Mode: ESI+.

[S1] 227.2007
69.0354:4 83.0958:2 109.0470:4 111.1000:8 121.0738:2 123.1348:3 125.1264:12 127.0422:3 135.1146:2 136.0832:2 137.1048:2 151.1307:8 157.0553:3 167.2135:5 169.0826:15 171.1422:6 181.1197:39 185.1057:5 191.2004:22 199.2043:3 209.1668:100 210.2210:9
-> The ion is C14H27O2+. A better scan would help confirm this. Much of the strong signal is not assigned to this ion. Retention time: 708 s.

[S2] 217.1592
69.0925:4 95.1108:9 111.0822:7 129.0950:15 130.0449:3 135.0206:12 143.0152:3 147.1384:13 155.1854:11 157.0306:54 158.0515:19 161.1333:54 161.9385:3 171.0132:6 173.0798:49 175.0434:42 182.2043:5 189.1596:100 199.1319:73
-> The ion is C15H21O+. A better scan would help confirm this. Much of the strong signal is not assigned to this ion. Retention time: 710 s.

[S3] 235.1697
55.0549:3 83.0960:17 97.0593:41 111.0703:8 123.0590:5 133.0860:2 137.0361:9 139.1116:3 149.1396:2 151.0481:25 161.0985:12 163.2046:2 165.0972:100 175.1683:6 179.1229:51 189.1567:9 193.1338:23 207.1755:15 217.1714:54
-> The ion is C15H23O2+. A better scan would help confirm this. Much of the strong signal is not assigned to this ion. Retention time: 712 s.

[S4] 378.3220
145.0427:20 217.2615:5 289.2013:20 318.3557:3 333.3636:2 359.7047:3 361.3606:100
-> Tentative composition C20H44NO5+. A better scan would help confirm this. Much of the strong signal is not assigned to this ion. Retention time: 723 s.

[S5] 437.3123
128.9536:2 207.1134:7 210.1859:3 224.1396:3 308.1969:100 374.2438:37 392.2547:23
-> Tentative composition C23H41N4O4+. Retention time: 725 s.
Peak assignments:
207.1134 C11H15N2O2+
308.1969 C16H26N3O3+
374.2438 C21H32N3O3+ loss of C2H9NO
392.2547 C21H34N3O4+ loss of C2H7N

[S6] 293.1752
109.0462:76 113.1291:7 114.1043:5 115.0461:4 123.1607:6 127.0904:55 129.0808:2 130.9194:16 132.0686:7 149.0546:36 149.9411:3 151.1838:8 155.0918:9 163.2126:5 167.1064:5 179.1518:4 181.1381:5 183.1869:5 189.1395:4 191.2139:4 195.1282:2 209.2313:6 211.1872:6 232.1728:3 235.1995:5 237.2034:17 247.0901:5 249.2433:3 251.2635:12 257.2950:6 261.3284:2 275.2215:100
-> Tentative composition C17H25O4+. A better scan would help confirm this. Much of the strong signal is not assigned to this ion. Retention time: 728 s.

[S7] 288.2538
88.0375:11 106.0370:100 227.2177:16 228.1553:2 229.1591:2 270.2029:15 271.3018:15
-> Tentative composition C16H34NO3+. Much of the strong signal is not assigned to this ion. Retention time: 732 s.

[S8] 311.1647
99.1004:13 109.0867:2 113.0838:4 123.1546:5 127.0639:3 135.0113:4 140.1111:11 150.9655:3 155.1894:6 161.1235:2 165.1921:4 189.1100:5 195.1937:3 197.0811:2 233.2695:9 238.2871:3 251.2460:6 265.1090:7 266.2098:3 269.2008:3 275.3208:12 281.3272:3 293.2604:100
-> The ion is C20H23O3+. A better scan would help confirm this. Much of the strong signal is not assigned to this ion. Retention time: 736 s.

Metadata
Organism: Homo sapiens
MS platform: LTQ Orbitrap Velos
Study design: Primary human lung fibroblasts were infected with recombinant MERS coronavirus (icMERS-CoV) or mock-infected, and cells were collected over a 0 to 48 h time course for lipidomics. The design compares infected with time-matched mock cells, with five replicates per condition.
Run details: material: primary lung fibroblasts; treatment: mock infection (no virus); time: 0 h; method: lipidomics LC-MS/MS, positive mode, HSS T3, LTQ Orbitrap Velos
Data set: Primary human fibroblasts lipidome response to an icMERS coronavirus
